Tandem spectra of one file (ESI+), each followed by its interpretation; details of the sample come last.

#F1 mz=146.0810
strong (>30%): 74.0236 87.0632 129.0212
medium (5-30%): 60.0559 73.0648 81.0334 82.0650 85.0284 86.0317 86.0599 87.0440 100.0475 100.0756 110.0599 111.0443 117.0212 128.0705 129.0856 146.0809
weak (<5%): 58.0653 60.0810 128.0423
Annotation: Ion C6H12NO3+, likely [M+H]+ of C6H11NO3; structure open. Retention 2.2 min.

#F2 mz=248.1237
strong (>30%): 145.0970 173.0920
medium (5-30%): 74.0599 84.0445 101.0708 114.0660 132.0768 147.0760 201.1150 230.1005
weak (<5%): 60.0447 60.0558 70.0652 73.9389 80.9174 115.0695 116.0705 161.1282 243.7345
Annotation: Ion C9H18N3O5+, likely [M+H]+ of C9H17N3O5; structure open. Retention 2.2 min.
Assigned peaks: 173.0920 = C7H13N2O3+ loss of C2H5NO2 | 147.0760 = C5H11N2O3+ | 145.0970 = C6H13N2O2+ | 132.0768 = C4H10N3O2+ | 116.0705 = C5H10NO2+ | 114.0660 = C4H8N3O+ | 101.0708 = C4H9N2O+ | 84.0445 = C4H6NO+ | 74.0599 = C3H8NO+
Ranked candidates for C9H17N3O5 [M+H]+: 24% Thr-Ala-Gly, CC(NC(=O)C(N)C(C)O)C(=O)NCC(=O)O | 11% CC(CO)N(C)C(=O)NCC(=O)NCC(=O)O | 4% H-thr-gln-oh, CC(O)C(N)C(=O)NC(CCC(N)=O)C(=O)O | 61% other

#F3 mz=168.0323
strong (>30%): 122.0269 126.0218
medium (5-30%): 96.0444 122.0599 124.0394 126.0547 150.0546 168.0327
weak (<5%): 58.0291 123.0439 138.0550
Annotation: Tentatively N-Acetyltaurine, CC(=O)NCCS(=O)(=O)O (C4H9NO4S, [M+H]+). This scan alone may not settle the call. Retention 2.2 min.
Assigned peaks: 168.0327 = C4H10NO4S+ precursor | 126.0218 = C2H8NO3S+ loss of C2H2O | 122.0269 = C3H8NO2S+ loss of CH2O2 | 58.0291 = C2H4NO+
Ranked candidates for C4H9NO4S [M+H]+: 64% N-Acetyltaurine, CC(=O)NCCS(=O)(=O)O | 36% other

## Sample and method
Organism: Homo sapiens
Material: vaginal fluid
Method: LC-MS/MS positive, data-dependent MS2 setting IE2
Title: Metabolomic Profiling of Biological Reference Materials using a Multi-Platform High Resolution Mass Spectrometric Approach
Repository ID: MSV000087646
